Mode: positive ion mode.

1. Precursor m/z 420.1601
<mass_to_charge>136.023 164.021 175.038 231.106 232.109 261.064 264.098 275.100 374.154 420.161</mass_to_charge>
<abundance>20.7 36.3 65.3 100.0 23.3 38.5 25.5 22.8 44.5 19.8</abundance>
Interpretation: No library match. Formula: undetermined. Losses from the precursor: CH2O2 to 374.154. Eluted at 235 s.

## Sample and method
Source given for the study: Skin microbe isolates
Acquired on: impact HD
Extract: SPE HLB, 100% MeOH elution
Setting: human skin isolate
Material: culture extract of skin isolate
Medium: TSB
Data set: Human Skin Microbiome Isolates
